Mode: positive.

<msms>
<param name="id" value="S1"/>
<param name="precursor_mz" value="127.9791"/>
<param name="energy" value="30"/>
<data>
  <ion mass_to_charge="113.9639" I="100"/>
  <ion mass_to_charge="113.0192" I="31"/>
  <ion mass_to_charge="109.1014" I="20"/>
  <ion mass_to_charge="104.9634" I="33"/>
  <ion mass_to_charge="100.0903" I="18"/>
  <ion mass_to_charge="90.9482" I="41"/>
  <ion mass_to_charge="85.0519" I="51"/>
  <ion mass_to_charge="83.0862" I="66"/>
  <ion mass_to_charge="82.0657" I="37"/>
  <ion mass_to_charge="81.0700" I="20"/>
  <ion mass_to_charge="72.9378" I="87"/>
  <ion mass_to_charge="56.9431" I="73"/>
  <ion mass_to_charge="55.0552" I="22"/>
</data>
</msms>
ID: Likely inorganic or metal-containing ion. (p = 0.80). Retention time: 677 s.

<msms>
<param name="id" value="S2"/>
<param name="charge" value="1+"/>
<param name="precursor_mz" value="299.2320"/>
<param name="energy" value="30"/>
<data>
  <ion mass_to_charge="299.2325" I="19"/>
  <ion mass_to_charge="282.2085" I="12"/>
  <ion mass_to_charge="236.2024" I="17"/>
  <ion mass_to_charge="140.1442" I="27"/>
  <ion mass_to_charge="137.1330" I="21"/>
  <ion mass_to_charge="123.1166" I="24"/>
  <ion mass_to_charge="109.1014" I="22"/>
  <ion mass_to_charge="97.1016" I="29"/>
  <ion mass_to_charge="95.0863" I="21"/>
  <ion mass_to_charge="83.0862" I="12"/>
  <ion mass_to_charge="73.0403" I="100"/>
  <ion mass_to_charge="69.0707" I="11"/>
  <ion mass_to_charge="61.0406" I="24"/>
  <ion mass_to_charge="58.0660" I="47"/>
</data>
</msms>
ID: Tentative composition C16H31N2O3+. (p = 0.68). Retention time: 675 s.
Peaks: 299.2325 = C16H31N2O3+ precursor | 282.2085 = C16H28NO3+ (loss of NH3) | 236.2024 = C15H26NO+ (loss of CH5NO2) | 140.1442 = C9H18N+ | 137.1330 = C10H17+ | 123.1166 = C9H15+ | 109.1014 = C8H13+ | 97.1016 = C7H13+ | 95.0863 = C7H11+ | 83.0862 = C6H11+ | 73.0403 = C2H5N2O+ | 69.0707 = C5H9+ | 58.0660 = C3H8N+

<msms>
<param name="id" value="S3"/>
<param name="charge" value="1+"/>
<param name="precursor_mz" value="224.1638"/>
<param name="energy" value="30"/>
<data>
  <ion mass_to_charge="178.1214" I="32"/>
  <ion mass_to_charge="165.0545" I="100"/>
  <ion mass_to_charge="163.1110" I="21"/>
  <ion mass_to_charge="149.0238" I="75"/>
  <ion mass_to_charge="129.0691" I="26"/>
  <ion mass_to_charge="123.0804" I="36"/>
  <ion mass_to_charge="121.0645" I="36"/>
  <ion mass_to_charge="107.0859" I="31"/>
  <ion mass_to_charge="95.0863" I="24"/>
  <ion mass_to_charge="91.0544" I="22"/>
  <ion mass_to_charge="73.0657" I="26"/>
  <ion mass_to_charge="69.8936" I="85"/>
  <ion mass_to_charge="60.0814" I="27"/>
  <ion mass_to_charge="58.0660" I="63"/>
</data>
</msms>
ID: Tentative composition C13H22NO2+. Retention time: 668 s.

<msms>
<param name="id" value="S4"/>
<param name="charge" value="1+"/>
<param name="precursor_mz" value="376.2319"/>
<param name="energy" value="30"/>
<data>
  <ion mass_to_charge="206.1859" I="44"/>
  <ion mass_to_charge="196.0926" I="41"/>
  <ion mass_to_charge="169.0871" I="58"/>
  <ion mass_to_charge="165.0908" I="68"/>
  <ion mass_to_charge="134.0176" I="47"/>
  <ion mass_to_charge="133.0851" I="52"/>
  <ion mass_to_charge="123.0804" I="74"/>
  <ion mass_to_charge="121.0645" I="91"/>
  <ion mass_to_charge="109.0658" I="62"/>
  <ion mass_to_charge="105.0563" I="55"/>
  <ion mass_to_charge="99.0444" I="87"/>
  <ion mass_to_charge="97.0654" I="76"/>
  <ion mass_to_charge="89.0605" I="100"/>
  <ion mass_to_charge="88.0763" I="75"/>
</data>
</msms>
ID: Tentative composition C18H34NO7+. (p = 0.85). Retention time: 672 s.
Peaks: 169.0871 = C9H13O3+ | 165.0908 = C10H13O2+ | 123.0804 = C8H11O+ | 121.0645 = C8H9O+ | 109.0658 = C7H9O+ | 99.0444 = C5H7O2+ | 97.0654 = C6H9O+ | 89.0605 = C4H9O2+ | 88.0763 = C4H10NO+
Structure candidates for C18H30O7 [M+NH4]+, most likely first: OCCOCCOCCOCCOCCOCCOc1ccccc1, p=0.11 | O=C(OCCOCCOCCOCCOCCO)C1CC2C=CC1C2, p=0.04 | other, p=0.85

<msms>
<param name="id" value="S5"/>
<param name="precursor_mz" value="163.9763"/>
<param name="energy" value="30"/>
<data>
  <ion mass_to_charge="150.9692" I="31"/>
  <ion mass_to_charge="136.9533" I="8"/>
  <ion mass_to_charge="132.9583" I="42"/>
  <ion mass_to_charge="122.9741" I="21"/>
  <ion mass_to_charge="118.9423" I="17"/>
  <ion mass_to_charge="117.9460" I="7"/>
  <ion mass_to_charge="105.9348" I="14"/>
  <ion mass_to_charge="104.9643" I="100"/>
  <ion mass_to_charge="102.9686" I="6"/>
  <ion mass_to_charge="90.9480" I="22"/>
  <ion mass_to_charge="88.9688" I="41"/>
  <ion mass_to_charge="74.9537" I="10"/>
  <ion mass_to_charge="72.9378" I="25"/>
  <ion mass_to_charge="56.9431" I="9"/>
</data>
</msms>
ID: Likely inorganic or metal-containing ion. (p = 0.80). Retention time: 676 s.

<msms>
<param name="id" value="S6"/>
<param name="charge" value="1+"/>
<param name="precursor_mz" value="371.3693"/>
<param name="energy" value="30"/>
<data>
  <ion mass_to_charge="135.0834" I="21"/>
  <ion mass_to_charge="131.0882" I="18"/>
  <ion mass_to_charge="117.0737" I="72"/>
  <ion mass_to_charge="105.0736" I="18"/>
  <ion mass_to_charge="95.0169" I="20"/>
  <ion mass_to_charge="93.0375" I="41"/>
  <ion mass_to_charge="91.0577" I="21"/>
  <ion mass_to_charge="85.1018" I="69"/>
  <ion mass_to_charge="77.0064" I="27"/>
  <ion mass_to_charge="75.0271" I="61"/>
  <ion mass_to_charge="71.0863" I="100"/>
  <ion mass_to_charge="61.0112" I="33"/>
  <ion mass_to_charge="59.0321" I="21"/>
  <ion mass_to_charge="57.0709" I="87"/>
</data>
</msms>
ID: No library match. No confident formula. Fragments with one fitting formula: 85.1018 C6H13+, 71.0863 C5H11+. Retention time: 681 s.

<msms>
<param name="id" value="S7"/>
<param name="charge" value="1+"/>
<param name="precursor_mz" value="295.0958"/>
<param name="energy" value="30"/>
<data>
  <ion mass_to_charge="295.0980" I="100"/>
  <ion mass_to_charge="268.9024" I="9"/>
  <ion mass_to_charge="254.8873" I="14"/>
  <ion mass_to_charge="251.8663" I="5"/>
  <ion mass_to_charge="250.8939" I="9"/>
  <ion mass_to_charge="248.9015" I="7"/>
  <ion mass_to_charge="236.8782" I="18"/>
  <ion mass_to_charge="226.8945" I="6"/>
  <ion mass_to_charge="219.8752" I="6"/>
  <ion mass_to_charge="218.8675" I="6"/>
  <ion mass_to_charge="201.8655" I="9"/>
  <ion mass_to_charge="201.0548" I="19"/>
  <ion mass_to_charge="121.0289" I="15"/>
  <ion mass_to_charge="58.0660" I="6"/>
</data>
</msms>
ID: Likely formula C18H14O4 ([M+H]+, ion C18H15O4+). Retention time: 671 s.

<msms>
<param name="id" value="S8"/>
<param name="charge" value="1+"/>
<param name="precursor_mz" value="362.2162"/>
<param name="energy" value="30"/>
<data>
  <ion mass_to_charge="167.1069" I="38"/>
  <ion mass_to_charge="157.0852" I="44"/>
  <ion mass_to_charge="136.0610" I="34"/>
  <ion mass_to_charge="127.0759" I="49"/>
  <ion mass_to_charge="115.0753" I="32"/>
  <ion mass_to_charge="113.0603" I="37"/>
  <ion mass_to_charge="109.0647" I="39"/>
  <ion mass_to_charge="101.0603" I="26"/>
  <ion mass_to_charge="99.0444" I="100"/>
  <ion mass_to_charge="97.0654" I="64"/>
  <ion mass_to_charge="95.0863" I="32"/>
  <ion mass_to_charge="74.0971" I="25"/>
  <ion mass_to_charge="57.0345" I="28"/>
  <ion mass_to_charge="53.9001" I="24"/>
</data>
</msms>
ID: Tentative composition C17H32NO7+. (p = 0.70). Retention time: 679 s.
Peaks: 167.1069 = C10H15O2+ | 127.0759 = C7H11O2+ | 115.0753 = C6H11O2+ | 113.0603 = C6H9O2+ | 109.0647 = C7H9O+ | 101.0603 = C5H9O2+ | 99.0444 = C5H7O2+ | 97.0654 = C6H9O+ | 95.0863 = C7H11+ | 57.0345 = C3H5O+

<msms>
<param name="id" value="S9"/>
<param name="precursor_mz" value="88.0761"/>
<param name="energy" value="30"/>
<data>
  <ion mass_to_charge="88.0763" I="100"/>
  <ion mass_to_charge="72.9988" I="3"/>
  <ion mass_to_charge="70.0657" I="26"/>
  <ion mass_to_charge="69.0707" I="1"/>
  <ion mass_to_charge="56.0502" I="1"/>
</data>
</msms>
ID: The ion is C4H10NO+. (p = 0.92). Retention time: 675 s.
Peaks: 88.0763 = C4H10NO+ precursor | 70.0657 = C4H8N+ (loss of H2O) | 56.0502 = C3H6N+ (loss of CH4O)
Structure candidates, most likely first: Diethanolamine, OCCNCCO as [M+H-H2O]+, p=0.28 | 1,2-dimethylaziridin-2-ol, CN1CC1(C)O as [M+H]+, p=0.05 | 2-(1-Aziridinyl)ethanol, OCCN1CC1 as [M+H]+, p=0.04 | other, p=0.63

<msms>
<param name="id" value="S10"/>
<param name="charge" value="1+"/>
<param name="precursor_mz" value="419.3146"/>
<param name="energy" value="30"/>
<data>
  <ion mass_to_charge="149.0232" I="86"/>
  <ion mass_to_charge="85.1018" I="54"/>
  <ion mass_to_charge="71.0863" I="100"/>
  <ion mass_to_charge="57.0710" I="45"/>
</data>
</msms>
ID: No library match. No confident formula. Fragments with one fitting formula: 85.1018 C6H13+, 71.0863 C5H11+. Retention time: 680 s.

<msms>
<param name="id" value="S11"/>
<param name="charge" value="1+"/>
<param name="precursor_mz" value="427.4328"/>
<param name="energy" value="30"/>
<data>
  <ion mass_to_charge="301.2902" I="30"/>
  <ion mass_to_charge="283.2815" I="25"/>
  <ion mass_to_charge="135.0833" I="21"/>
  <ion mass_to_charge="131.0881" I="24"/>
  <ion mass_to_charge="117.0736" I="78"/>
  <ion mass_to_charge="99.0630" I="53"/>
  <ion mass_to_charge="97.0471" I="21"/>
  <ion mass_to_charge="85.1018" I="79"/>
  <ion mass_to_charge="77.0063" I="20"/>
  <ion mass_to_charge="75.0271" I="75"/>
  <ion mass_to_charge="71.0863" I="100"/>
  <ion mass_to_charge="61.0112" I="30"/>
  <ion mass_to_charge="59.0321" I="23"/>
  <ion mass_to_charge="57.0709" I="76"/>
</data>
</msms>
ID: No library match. No confident formula. Fragments with one fitting formula: 85.1018 C6H13+, 71.0863 C5H11+. Retention time: 679 s.

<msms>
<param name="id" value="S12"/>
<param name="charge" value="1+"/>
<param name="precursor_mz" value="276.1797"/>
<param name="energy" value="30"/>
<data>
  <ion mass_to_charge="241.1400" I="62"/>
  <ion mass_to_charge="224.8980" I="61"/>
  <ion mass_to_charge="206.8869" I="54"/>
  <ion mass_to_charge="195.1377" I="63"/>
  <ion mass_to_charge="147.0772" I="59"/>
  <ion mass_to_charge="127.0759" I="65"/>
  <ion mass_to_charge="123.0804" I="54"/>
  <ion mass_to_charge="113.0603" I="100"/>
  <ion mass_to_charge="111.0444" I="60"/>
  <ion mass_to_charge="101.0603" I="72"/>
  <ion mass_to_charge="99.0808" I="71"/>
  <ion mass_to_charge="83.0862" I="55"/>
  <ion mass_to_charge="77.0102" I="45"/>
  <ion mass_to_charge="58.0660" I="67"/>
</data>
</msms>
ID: Tentative composition C13H26NO5+. (p = 0.62). Retention time: 674 s.
Peaks: 195.1377 = C12H19O2+ (loss of CH7NO3) | 127.0759 = C7H11O2+ | 123.0804 = C8H11O+ | 113.0603 = C6H9O2+ | 111.0444 = C6H7O2+ | 101.0603 = C5H9O2+ | 99.0808 = C6H11O+ | 83.0862 = C6H11+ | 58.0660 = C3H8N+

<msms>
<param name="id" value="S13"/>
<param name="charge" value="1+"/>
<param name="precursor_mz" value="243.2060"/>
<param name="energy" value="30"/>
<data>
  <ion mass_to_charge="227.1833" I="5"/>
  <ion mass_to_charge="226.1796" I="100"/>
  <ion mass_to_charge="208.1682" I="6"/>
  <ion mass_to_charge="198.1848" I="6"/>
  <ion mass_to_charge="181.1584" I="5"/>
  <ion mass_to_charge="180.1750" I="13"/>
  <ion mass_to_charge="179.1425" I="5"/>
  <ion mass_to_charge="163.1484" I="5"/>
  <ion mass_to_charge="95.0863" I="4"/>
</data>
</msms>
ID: Tentative composition C13H27N2O2+. This spectrum alone may not be enough to confirm it. Retention time: 680 s.

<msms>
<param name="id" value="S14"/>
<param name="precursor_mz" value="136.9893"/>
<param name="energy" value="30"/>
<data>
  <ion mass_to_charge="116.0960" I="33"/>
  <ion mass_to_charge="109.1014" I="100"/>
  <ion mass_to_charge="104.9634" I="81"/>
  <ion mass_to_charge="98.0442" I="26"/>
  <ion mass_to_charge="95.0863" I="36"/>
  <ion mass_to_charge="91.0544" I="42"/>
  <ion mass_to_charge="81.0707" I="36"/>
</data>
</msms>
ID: Probably not a sample metabolite as such: iron adduct ion, FeC2H9O3+. This scan alone may not settle the call. (p = 0.94). Retention time: 674 s.

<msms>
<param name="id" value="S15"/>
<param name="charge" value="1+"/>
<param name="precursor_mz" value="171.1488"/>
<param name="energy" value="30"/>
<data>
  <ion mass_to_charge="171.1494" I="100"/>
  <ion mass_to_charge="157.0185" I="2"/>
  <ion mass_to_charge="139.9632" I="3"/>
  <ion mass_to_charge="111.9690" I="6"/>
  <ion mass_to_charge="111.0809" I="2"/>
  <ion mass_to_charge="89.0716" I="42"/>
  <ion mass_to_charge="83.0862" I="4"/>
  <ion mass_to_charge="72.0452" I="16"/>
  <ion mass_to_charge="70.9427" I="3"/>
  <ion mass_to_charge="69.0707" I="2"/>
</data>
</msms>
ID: [M+H]+ of C9H18N2O; best candidate, uncertain: 3-Cyclohexyl-1,1-dimethylurea, CN(C)C(=O)NC1CCCCC1. (p = 0.64). Retention time: 673 s.
Peaks: 171.1494 = C9H19N2O+ precursor | 111.0809 = C7H11O+ (loss of C2H8N2) | 89.0716 = C3H9N2O+ (loss of C6H10) | 83.0862 = C6H11+ (loss of C3H8N2O) | 72.0452 = C3H6NO+ (loss of C6H13N) | 69.0707 = C5H9+
Structure candidates for C9H18N2O [M+H]+, most likely first: 3-Cyclohexyl-1,1-dimethylurea, CN(C)C(=O)NC1CCCCC1, p=0.64 | other, p=0.36

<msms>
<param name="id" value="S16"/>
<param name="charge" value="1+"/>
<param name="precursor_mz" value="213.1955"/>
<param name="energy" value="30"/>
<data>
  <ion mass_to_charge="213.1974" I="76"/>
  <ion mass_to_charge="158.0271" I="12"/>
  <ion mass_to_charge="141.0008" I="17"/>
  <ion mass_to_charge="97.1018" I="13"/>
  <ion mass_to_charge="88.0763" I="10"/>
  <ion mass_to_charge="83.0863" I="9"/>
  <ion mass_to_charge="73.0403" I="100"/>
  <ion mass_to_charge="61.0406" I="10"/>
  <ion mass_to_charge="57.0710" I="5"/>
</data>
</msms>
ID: Likely formula C12H24N2O ([M+H]+, ion C12H25N2O+). (p = 0.79). Retention time: 670 s.
Peaks: 213.1974 = C12H25N2O+ precursor | 97.1018 = C7H13+ | 88.0763 = C4H10NO+ | 83.0863 = C6H11+ | 73.0403 = C2H5N2O+ | 57.0710 = C4H9+
Structure candidates for C12H24N2O [M+H]+, most likely first: CCCCCCCCC=CCNC(N)=O (in silico), p=0.11 | 5-nonyl-4,5-dihydro-1,3-oxazol-2-amine, CCCCCCCCCC1CN=C(N)O1, p=0.03 | other, p=0.86

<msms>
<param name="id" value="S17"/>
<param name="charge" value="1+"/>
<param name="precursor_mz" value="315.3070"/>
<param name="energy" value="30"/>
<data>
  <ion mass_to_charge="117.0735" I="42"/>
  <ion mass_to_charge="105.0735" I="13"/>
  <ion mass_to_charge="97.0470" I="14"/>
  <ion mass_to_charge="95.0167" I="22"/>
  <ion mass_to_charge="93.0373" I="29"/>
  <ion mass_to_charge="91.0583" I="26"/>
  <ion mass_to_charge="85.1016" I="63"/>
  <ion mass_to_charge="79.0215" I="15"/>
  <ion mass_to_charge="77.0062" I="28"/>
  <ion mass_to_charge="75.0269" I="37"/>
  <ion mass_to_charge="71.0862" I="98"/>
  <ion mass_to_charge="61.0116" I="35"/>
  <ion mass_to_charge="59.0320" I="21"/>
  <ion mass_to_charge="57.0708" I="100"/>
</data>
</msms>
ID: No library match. No confident formula. Fragments with one fitting formula: 85.1016 C6H13+, 71.0862 C5H11+. Retention time: 676 s.

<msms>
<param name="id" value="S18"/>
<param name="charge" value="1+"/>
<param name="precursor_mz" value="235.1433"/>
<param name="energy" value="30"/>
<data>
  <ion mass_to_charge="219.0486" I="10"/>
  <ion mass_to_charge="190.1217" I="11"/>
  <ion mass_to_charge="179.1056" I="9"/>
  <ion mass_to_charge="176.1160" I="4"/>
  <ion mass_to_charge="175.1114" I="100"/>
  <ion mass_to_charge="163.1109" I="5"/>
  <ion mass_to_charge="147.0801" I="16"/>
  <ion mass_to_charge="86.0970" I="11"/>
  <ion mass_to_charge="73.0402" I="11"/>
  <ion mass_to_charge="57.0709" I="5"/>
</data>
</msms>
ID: Tentative composition C13H19N2O2+. This ion alone may not settle the call. Retention time: 680 s.

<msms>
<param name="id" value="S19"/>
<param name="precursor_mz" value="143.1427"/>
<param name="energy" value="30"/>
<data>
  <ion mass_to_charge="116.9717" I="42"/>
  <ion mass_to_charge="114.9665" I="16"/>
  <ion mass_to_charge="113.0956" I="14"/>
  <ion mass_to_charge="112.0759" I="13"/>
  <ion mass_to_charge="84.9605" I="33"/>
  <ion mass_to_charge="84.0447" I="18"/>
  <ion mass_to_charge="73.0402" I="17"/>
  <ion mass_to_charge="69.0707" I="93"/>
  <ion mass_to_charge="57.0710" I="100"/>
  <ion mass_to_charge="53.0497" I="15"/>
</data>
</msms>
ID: Likely formula C9H20O2 ([M+H-H2O]+, ion C9H19O+). This ion alone may not settle the call. (p = 0.86). Retention time: 681 s.
Peaks: 113.0956 = C7H13O+ (loss of C2H6) | 69.0707 = C5H9+ (loss of C4H10O) | 57.0710 = C4H9+ (loss of C5H10O)

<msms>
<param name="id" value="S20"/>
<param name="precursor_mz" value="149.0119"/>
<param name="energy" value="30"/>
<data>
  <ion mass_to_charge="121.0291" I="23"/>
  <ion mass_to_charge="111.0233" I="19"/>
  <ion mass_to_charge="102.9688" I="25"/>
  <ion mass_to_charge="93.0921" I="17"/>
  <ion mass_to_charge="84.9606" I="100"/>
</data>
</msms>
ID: Likely inorganic or metal-containing ion. This scan alone may not settle the call. (p = 0.78). Retention time: 678 s.

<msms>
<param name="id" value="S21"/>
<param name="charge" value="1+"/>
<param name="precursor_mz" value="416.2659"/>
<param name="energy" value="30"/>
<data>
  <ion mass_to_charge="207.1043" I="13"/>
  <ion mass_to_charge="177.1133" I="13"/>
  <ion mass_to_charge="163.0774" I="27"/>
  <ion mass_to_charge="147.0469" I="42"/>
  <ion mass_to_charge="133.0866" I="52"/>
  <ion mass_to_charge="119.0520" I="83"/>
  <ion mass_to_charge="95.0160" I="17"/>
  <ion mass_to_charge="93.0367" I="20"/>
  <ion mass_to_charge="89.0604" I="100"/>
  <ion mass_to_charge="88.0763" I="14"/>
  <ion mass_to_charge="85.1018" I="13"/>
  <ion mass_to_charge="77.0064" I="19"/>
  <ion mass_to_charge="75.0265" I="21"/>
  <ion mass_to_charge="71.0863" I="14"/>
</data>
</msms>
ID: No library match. No confident formula. Fragments with one fitting formula: 133.0866 C6H13O3+, 89.0604 C4H9O2+, 88.0763 C4H10NO+, 85.1018 C6H13+, 71.0863 C5H11+. Commonly read as 133.0866 (polyethylene glycol unit), 89.0604 (polyethylene glycol unit), though other structures fit. Retention time: 668 s.

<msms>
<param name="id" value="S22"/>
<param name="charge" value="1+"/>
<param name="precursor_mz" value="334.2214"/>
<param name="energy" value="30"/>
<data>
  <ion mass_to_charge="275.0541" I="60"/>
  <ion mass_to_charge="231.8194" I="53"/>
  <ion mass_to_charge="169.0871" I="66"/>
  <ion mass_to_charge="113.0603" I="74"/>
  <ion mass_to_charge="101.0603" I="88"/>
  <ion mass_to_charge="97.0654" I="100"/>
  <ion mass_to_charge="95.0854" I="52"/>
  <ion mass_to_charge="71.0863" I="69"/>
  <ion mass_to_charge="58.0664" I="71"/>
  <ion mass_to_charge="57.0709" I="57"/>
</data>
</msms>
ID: Tentative composition C16H32NO6+. (p = 0.51). Retention time: 669 s.
Peaks: 169.0871 = C9H13O3+ | 113.0603 = C6H9O2+ | 101.0603 = C5H9O2+ | 97.0654 = C6H9O+ | 95.0854 = C7H11+ | 71.0863 = C5H11+ | 57.0709 = C4H9+
Structure candidates for C16H28O6 [M+NH4]+, most likely first: CCCCOC1C(C2COC(C)(C)O2)OC2OC(C)(C)OC21, p=0.12 | other, p=0.88

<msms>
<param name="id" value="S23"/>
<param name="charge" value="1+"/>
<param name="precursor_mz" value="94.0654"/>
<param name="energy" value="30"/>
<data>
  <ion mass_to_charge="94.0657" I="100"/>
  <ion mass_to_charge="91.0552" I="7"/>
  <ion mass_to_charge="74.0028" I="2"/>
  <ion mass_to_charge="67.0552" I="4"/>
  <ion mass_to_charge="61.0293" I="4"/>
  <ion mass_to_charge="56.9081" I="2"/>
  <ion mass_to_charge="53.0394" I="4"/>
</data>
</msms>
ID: Tentative composition C6H8N+. Retention time: 680 s.

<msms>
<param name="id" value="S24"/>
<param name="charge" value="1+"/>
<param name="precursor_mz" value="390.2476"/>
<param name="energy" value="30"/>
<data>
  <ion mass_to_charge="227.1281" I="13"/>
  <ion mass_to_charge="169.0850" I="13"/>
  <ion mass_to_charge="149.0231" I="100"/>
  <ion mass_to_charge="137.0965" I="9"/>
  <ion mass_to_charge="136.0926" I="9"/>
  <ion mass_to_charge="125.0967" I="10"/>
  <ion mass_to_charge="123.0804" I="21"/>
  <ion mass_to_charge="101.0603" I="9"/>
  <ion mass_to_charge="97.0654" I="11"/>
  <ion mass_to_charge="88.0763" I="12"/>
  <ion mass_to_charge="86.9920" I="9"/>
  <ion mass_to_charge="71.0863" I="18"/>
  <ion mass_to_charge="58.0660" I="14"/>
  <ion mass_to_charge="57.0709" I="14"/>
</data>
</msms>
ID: The ion is C19H36NO7+. This scan alone may not settle the call. (p = 0.95). Retention time: 680 s.
Peaks: 227.1281 = C12H19O4+ | 149.0231 = C8H5O3+ | 137.0965 = C9H13O+ | 125.0967 = C8H13O+ | 123.0804 = C8H11O+ | 101.0603 = C5H9O2+ | 97.0654 = C6H9O+ | 71.0863 = C5H11+ | 57.0709 = C4H9+

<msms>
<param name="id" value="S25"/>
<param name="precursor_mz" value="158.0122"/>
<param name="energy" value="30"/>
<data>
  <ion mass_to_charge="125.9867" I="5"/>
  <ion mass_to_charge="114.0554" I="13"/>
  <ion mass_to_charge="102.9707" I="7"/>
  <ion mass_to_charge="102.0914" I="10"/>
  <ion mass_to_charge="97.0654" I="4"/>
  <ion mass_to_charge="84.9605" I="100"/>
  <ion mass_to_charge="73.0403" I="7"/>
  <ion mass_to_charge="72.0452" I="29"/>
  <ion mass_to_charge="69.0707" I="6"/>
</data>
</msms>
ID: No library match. No confident formula. Retention time: 670 s.

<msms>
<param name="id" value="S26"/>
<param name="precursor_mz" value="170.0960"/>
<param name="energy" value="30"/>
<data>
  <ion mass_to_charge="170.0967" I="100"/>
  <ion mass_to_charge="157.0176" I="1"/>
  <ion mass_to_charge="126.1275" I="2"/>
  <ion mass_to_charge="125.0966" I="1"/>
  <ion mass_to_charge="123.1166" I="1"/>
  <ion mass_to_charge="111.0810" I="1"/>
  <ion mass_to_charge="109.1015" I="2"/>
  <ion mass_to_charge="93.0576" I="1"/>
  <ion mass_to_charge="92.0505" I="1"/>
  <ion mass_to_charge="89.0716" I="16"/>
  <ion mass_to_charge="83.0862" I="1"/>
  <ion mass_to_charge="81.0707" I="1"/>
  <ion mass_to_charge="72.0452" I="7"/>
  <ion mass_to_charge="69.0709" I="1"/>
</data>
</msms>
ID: The ion is C12H12N+. Retention time: 672 s.

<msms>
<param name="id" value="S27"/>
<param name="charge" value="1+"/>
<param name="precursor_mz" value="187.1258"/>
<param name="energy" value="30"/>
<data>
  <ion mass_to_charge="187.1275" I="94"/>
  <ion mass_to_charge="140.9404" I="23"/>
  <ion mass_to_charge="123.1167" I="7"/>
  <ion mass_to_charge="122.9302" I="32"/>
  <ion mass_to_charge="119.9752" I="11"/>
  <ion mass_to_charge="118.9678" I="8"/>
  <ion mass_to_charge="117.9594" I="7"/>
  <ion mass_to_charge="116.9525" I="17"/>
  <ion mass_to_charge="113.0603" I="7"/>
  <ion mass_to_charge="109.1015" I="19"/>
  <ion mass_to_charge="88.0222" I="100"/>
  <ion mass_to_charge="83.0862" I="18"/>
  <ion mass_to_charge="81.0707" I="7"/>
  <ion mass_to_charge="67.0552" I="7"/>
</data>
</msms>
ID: [M+H]+ of C9H18N2S; best candidate, uncertain: 3-cyclohexyl-1,1-dimethylthiourea, CN(C)C(=S)NC1CCCCC1. (p = 0.60). Retention time: 668 s.
Peaks: 187.1275 = C9H19N2S+ precursor | 123.1167 = C9H15+ (loss of H4N2S) | 109.1015 = C8H13+ (loss of CH6N2S) | 88.0222 = C3H6NS+ (loss of C6H13N) | 83.0862 = C6H11+ | 81.0707 = C6H9+ | 67.0552 = C5H7+
Structure candidates for C9H18N2S [M+H]+, most likely first: 3-cyclohexyl-1,1-dimethylthiourea, CN(C)C(=S)NC1CCCCC1, p=0.60 | other, p=0.40

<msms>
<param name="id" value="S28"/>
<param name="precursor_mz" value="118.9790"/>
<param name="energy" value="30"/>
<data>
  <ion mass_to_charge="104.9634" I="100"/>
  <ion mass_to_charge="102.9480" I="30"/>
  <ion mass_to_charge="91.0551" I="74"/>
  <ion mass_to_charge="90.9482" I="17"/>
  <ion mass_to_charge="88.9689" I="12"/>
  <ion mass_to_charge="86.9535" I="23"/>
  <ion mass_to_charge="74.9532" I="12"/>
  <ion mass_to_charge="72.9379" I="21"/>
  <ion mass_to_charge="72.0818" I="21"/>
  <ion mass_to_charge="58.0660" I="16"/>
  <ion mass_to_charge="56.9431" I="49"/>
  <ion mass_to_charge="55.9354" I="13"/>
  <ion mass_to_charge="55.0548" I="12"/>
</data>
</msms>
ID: Likely inorganic or metal-containing ion. This scan alone may not settle the call. (p = 0.78). Retention time: 671 s.

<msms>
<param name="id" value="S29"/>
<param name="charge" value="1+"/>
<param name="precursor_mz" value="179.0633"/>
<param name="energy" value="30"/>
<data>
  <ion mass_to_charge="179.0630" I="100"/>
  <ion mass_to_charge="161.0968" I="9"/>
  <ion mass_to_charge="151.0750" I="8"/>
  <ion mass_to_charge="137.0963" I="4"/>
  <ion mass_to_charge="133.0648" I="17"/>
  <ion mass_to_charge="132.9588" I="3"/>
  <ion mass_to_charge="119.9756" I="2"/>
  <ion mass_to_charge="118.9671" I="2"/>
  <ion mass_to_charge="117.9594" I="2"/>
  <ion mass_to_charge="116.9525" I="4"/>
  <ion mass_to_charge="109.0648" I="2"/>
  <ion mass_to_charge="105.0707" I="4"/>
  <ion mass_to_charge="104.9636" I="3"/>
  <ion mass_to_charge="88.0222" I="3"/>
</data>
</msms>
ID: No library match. No confident formula. Fragments with one fitting formula: 105.0707 C8H9+. Retention time: 673 s.

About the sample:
Organism: Homo sapiens
Instrument: Agilent 6545 QTOF
Extract: 80% methanol
Strain: MDA-MB-231
Material: breast cancer cells
Genotype: control (empty vector)
Sample: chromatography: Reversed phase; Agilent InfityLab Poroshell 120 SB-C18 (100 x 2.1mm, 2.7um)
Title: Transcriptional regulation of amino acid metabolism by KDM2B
